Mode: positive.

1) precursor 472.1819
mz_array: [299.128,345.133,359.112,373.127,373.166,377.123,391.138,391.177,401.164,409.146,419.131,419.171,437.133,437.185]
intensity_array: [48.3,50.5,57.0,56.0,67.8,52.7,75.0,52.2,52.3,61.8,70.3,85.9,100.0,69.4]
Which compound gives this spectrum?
Ion formula C21H30NO11+; adduct and structure open. Eluted at 4.8 min.

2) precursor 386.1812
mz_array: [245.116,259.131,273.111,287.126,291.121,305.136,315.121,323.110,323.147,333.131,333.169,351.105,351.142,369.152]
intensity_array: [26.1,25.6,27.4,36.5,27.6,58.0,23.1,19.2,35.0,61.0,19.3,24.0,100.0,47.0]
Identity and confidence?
Ion formula C18H28NO8+; adduct and structure open. A better scan would help confirm this. Eluted at 4.8 min.

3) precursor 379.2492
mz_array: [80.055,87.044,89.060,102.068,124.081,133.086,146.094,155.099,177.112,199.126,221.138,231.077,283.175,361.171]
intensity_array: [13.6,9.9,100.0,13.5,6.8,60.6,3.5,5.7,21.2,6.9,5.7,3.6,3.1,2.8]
ion: [null,"C4H7O2+",null,null,null,null,null,null,null,null,null,null,null,null]
Annotation?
Ion formula probably C22H35O5+. Estimated probability 0.74. Eluted at 4.8 min.

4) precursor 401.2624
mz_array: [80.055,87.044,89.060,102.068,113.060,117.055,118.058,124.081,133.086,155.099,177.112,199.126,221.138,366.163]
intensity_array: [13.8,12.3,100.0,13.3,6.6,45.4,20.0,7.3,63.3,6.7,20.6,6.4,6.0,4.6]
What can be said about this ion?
By mass alone: 133.086 C6H13O3+, 117.055 C5H9O3+, 113.060 C6H9O2+, 89.060 C4H9O2+, 87.044 C4H7O2+. Often a marker: 133.086 (polyethylene glycol unit), 89.060 (polyethylene glycol unit); isomers are possible. Eluted at 4.9 min.

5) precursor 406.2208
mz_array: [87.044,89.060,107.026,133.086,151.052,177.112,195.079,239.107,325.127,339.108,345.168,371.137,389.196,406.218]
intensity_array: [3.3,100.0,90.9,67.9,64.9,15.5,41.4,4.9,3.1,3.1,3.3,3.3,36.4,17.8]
ion: [null,"C4H9O2+","C4H8ClO+","C6H13O3+","C6H12ClO2+","C8H17O4+","C8H16ClO3+",null,null,null,null,null,null,"C16H37ClNO8+ precursor"]
Identity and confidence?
Tentatively OCCOCCOCCOCCOCCOCCOCCOCCCl (C16H33ClO8, [M+NH4]+). Estimated probability 0.68. Eluted at 4.9 min.
Ranked candidates for C16H33ClO8 [M+NH4]+: 0.68 OCCOCCOCCOCCOCCOCCOCCOCCCl; 0.32 something else

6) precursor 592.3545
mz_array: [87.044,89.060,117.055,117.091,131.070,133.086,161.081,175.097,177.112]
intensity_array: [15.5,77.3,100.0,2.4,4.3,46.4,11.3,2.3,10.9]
ion: ["C4H7O2+","C4H9O2+ from *CCOCCO","C5H9O3+",null,"C6H11O3+","C6H13O3+ from *CCOCCOCCO","C7H13O4+",null,"C8H17O4+ from *CCOCCOCCOCCO"]
Annotation?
[M+NH4]+ of C25H50O14, probably COC(=O)COCCOCCOCCOCCOCCOCCOCCOCCOCCOCCOCCO. Likely class: Carboxylic acids and derivatives. Estimated probability 0.74. Eluted at 4.9 min.
Ranked candidates for C25H50O14 [M+NH4]+: 0.74 COC(=O)COCCOCCOCCOCCOCCOCCOCCOCCOCCOCCOCCO; 0.26 something else

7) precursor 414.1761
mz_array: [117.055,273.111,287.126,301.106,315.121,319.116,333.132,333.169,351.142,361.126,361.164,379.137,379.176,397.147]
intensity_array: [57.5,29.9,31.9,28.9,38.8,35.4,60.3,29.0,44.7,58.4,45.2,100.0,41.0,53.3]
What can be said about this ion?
Ion formula C19H28NO9+; adduct and structure open. A better scan would help confirm this. Eluted at 4.9 min.

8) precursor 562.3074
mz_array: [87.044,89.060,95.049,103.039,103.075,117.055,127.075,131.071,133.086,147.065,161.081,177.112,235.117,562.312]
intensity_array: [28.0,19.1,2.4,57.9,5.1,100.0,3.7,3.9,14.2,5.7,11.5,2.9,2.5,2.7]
ion: ["C4H7O2+","C4H9O2+",null,"C4H7O3+","C5H11O2+","C5H9O3+",null,null,"C6H13O3+","C6H11O4+","C7H13O4+",null,null,"C23H48NO14+ precursor"]
Annotation?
Tentatively COC(=O)COCCOCCOCCOCCOCCOCCOCCOCCOCCOCC(=O)O (C23H44O14, [M+NH4]+). Estimated probability 0.61. Eluted at 4.9 min.
Ranked candidates for C23H44O14 [M+NH4]+: 0.61 COC(=O)COCCOCCOCCOCCOCCOCCOCCOCCOCCOCC(=O)O; 0.39 something else

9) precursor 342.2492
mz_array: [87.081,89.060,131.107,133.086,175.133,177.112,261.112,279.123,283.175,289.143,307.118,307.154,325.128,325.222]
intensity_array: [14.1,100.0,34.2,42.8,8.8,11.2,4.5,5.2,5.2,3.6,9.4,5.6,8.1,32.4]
ion: ["C5H11O+","C4H9O2+","C7H15O2+","C6H13O3+","C9H19O3+","C8H17O4+",null,null,"C12H27O7+ (loss of C3H9N)",null,null,null,null,"C15H33O7+ (loss of NH3)"]
Identity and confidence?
Tentatively CCCOCCOCCOCCOCCOCCOCCO (C15H32O7, [M+NH4]+). Estimated probability 0.63. Eluted at 5.0 min.
Ranked candidates for C15H32O7 [M+NH4]+: 0.63 CCCOCCOCCOCCOCCOCCOCCO; 0.37 something else

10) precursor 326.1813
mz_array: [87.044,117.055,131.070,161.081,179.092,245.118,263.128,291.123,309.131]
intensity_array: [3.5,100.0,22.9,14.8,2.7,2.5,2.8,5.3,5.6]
ion: [null,"C5H9O3+","C6H11O3+","C7H13O4+",null,null,null,null,null]
Best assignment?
Tentatively COC(=O)CCOCCOCCOCCOCC(=O)OC or a related isomer (C13H24O8, [M+NH4]+). Likely class: Carboxylic acids and derivatives. Estimated probability 0.51. Eluted at 5.0 min.
Ranked candidates for C13H24O8 [M+NH4]+: 0.18 COC(=O)CCOCCOCCOCCOCC(=O)OC; 0.15 COC(=O)COCCOCCOCCOCCOCC=O; 0.04 COC(=O)CCOCCOCCOCCOCCC(=O)O; 0.63 something else

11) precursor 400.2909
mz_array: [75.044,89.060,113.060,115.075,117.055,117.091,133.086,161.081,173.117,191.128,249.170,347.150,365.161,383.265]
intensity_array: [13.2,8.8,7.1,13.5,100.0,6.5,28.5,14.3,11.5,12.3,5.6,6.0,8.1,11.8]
ion: ["C3H7O2+","C4H9O2+","C6H9O2+","C6H11O2+","C5H9O3+","C6H13O2+","C6H13O3+","C7H13O4+","C9H17O3+","C9H19O4+",null,null,null,"C18H39O8+ (loss of NH3)"]
Identity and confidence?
Likely formula C18H38O8 ([M+NH4]+, ion C18H42NO8+). Estimated probability 0.85. Eluted at 5.1 min.

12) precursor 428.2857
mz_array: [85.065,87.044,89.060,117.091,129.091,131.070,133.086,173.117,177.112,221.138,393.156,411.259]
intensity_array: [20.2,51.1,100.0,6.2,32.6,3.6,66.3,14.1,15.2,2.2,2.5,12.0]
ion: ["C5H9O+","C4H7O2+","C4H9O2+","C6H13O2+","C7H13O2+",null,"C6H13O3+","C9H17O3+","C8H17O4+",null,null,"C19H39O9+ (loss of NH3)"]
Identity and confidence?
Tentatively C=CCOCCOCCOCCOCCOCCOCCOCCOCCO (C19H38O9, [M+NH4]+). Estimated probability 0.62. Eluted at 5.1 min.
Ranked candidates for C19H38O9 [M+NH4]+: 0.62 C=CCOCCOCCOCCOCCOCCOCCOCCOCCO; 0.05 C=C(C)OCCOCCOCCOCCOCCOCCOCCOCCO; 0.33 something else

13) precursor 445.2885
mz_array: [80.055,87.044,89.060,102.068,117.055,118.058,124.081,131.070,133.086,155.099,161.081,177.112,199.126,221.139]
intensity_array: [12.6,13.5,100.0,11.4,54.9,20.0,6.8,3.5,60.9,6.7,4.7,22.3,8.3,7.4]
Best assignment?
By mass alone: 133.086 C6H13O3+, 117.055 C5H9O3+, 89.060 C4H9O2+, 87.044 C4H7O2+. Often a marker: 133.086 (polyethylene glycol unit), 89.060 (polyethylene glycol unit); isomers are possible. Eluted at 5.1 min.

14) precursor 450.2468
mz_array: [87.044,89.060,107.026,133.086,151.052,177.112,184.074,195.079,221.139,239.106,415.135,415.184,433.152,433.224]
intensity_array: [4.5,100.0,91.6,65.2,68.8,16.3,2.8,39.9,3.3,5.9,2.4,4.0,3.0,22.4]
ion: ["C4H7O2+","C4H9O2+ from *CCOCCO","C4H8ClO+ from *CCOCCCl","C6H13O3+ from *CCOCCOCCO","C6H12ClO2+ from *CCOCCOCCCl","C8H17O4+ from *CCOCCOCCOCCO",null,"C8H16ClO3+ from *CCOCCOCCOCCCl",null,null,null,null,null,null]
Which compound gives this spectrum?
[M+NH4]+ of C18H37ClO9, probably OCCOCCOCCOCCOCCOCCOCCOCCOCCCl. Estimated probability 0.77. Eluted at 5.1 min.
Ranked candidates for C18H37ClO9 [M+NH4]+: 0.77 OCCOCCOCCOCCOCCOCCOCCOCCOCCCl; 0.23 something else

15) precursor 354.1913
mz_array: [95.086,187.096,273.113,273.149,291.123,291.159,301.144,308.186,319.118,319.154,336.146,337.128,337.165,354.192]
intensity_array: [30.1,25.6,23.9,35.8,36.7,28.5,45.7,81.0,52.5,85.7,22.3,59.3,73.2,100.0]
ion: ["C7H11+","C9H15O4+","C16H17O4+ (loss of C2H11NO2)","C17H21O3+ (loss of CH7NO3)","C16H19O5+ (loss of C2H9NO)","C17H23O4+ (loss of CH5NO2)","C18H21O4+ (loss of 2 H2O + NH3)","C17H26NO4+ (loss of CH2O2)",null,"C18H23O5+ (loss of H2O + NH3)",null,null,"C18H25O6+ (loss of NH3)","C18H28NO6+ precursor"]
Identity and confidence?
Likely formula C18H27NO6 ([M+H]+, ion C18H28NO6+). Estimated probability 0.87. Eluted at 5.1 min.

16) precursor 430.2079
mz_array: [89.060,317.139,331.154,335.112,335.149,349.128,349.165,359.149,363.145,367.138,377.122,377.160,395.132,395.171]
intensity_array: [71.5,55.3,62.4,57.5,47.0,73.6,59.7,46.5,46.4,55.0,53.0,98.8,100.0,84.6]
ion: ["C4H9O2+","C18H21O5+","C19H23O5+ (loss of CH9NO4)","C17H19O7+ (loss of C3H13NO2)","C18H23O6+ (loss of C2H9NO3)","C18H21O7+ (loss of C2H11NO2)","C19H25O6+ (loss of CH7NO3)","C20H23O6+ (loss of H9NO3)","C19H23O7+ (loss of CH9NO2)","C18H23O8+ (loss of C2H9NO)",null,"C20H25O7+ (loss of 2 H2O + NH3)",null,"C20H27O8+ (loss of H2O + NH3)"]
Identity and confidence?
Likely formula C20H28O9 ([M+NH4]+, ion C20H32NO9+). Estimated probability 0.98. Eluted at 5.1 min.

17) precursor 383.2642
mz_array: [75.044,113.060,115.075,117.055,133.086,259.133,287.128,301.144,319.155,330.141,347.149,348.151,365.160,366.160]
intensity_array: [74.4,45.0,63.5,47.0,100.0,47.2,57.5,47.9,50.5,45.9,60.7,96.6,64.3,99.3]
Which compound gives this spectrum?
Ion formula probably C18H39O8+. Much of the strong signal is not assigned to this ion. Eluted at 5.2 min.

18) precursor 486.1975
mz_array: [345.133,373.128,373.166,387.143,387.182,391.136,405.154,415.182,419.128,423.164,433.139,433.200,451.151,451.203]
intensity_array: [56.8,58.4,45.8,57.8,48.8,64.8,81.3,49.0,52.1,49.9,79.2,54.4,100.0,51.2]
ion: ["C19H21O6+","C20H21O7+","C21H25O6+","C21H23O7+ (loss of CH9NO4)",null,null,"C21H25O8+ (loss of CH7NO3)",null,null,"C21H27O9+ (loss of CH5NO2)",null,null,null,null]
Identity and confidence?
Ion formula C22H32NO11+; adduct and structure open. Estimated probability 0.99. Eluted at 5.2 min.

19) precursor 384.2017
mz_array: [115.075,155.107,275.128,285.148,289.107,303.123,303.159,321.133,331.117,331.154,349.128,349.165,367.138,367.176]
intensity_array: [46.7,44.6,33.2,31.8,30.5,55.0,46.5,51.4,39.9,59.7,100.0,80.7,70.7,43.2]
ion: ["C6H11O2+","C9H15O2+","C16H19O4+","C18H21O3+ (loss of CH9NO4)","C16H17O5+ (loss of C3H13NO2)","C17H19O5+ (loss of C2H11NO2)","C18H23O4+ (loss of CH7NO3)","C17H21O6+ (loss of C2H9NO)",null,"C19H23O5+ (loss of 2 H2O + NH3)",null,"C19H25O6+ (loss of H2O + NH3)",null,"C19H27O7+ (loss of NH3)"]
What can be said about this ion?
Likely formula C19H26O7 ([M+NH4]+, ion C19H30NO7+). Estimated probability 0.97. Eluted at 5.3 min.

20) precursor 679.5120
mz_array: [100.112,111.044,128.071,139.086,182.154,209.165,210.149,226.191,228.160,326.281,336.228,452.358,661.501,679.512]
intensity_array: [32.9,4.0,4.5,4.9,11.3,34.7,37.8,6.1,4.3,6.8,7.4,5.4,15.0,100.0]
ion: ["C6H14N+","C6H7O2+","C6H10NO2+","C7H11N2O+","C11H20NO+","C12H21N2O+","C12H20NO2+","C12H24N3O+","C12H22NO3+","C18H36N3O2+","C18H30N3O3+",null,"C36H65N6O5+ (loss of H2O)","C36H67N6O6+ precursor"]
Identity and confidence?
Tentatively O=C1CCCCC(=O)NCCCCCCNC(=O)CCCCC(=O)NCCCCCCNC(=O)CCCCC(=O)NCCCCCCN1 or a related isomer (C36H66N6O6, [M+H]+). Likely class: Lactams. Estimated probability 0.51. Eluted at 5.3 min.
Ranked candidates for C36H66N6O6 [M+H]+: 0.35 O=C1CCCCC(=O)NCCCCCCNC(=O)CCCCC(=O)NCCCCCCNC(=O)CCCCC(=O)NCCCCCCN1; 0.65 something else

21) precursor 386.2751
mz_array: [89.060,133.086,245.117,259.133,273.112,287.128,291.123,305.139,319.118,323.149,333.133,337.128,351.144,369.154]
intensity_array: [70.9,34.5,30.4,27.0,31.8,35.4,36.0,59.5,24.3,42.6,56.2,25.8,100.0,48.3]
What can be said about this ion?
Ion formula C17H40NO8+; adduct and structure open. A better scan would help confirm this. Much of the strong signal is not assigned to this ion. Eluted at 5.3 min.

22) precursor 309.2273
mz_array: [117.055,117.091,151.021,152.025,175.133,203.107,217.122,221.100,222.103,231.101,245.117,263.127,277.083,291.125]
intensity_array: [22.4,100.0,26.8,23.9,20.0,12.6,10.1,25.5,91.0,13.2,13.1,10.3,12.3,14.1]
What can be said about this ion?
Likely formula C15H32O6 ([M+H]+, ion C15H33O6+). Much of the strong signal is not assigned to this ion. Eluted at 5.3 min.

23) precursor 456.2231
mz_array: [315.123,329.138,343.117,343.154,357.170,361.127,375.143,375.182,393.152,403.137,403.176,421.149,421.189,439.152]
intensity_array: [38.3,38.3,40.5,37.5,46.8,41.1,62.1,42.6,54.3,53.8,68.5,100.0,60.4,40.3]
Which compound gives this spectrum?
Likely formula C22H30O9 ([M+NH4]+, ion C22H34NO9+). Eluted at 5.4 min.

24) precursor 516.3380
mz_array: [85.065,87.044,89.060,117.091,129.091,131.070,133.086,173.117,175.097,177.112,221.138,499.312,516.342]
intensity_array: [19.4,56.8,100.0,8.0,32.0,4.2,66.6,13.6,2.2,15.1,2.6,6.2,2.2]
ion: ["C5H9O+","C4H7O2+","C4H9O2+","C6H13O2+","C7H13O2+","C6H11O3+","C6H13O3+","C9H17O3+",null,"C8H17O4+",null,"C23H47O11+ (loss of NH3)","C23H50NO11+ precursor"]
What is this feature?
Tentatively C=CCOCCOCCOCCOCCOCCOCCOCCOCCOCCOCCO (C23H46O11, [M+NH4]+). Estimated probability 0.61. Eluted at 5.4 min.
Ranked candidates for C23H46O11 [M+NH4]+: 0.61 C=CCOCCOCCOCCOCCOCCOCCOCCOCCOCCOCCO; 0.39 something else

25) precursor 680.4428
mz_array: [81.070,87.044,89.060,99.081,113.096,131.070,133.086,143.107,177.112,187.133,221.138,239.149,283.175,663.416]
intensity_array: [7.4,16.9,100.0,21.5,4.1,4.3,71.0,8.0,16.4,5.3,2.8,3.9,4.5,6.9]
ion: ["C6H9+","C4H7O2+","C4H9O2+","C6H11O+","C7H13O+","C6H11O3+","C6H13O3+","C8H15O2+","C8H17O4+","C10H19O3+",null,null,"C12H27O7+","C30H63O15+ (loss of NH3)"]
Which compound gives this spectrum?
Tentatively OCCOCCOCCOCCOCCOCCOCCCCOCCOCCOCCOCCOCCOCCOCCO or a related isomer (C30H62O15, [M+NH4]+). Estimated probability 0.52. Eluted at 5.4 min.
Ranked candidates for C30H62O15 [M+NH4]+: 0.30 CCOCCOCCOCCOCCOCCOCCOCCOCCOCCOCCOCCOCCOCCOCCO; 0.17 OCCOCCOCCOCCOCCOCCOCCCCOCCOCCOCCOCCOCCOCCOCCO; 0.53 something else

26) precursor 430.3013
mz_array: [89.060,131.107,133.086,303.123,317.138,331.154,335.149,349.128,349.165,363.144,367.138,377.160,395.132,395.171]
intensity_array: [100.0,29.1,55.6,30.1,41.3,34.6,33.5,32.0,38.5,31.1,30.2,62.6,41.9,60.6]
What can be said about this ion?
Ion formula C19H44NO9+; adduct and structure open. A better scan would help confirm this. Much of the strong signal is not assigned to this ion. Eluted at 5.4 min.

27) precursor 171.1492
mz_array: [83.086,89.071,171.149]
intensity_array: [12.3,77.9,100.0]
ion: ["C6H11+ (loss of C3H8N2O)","C3H9N2O+ (loss of C6H10)","C9H19N2O+ precursor"]
Which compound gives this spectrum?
Likely formula C9H18N2O ([M+H]+, ion C9H19N2O+). Estimated probability 0.93. Eluted at 5.5 min.
Ranked candidates for C9H18N2O [M+H]+: 0.08 2-amino-N-cyclohexylpropanamide, CC(N)C(=O)NC1CCCCC1; 0.04 2-(methylamino)-N-(1-methylcyclopentyl)acetamide, CNCC(=O)NC1(C)CCCC1; 0.04 1-Cyclohexyl-3-ethylurea, CCNC(=O)NC1CCCCC1; 0.84 something else

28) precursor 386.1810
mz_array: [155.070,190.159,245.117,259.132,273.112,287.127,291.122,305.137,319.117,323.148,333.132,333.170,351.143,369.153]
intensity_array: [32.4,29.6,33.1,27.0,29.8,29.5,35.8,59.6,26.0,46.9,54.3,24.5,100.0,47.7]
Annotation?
Ion formula C18H28NO8+; adduct and structure open. Eluted at 5.5 min.

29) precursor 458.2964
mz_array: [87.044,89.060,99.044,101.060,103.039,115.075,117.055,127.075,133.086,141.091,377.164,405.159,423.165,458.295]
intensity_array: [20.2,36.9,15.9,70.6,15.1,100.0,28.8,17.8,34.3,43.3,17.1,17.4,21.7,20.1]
ion: ["C4H7O2+","C4H9O2+","C5H7O2+","C5H9O2+","C4H7O3+","C6H11O2+","C5H9O3+","C7H11O2+","C6H13O3+","C8H13O2+",null,null,null,"C20H44NO10+ precursor"]
Annotation?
Likely formula C20H40O10 ([M+NH4]+, ion C20H44NO10+). Estimated probability 0.88. Eluted at 5.5 min.

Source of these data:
Source given for the study: Ocean Environmental Samples
Instrument: Q Exactive
Run details: method: Q Exactive
Dataset: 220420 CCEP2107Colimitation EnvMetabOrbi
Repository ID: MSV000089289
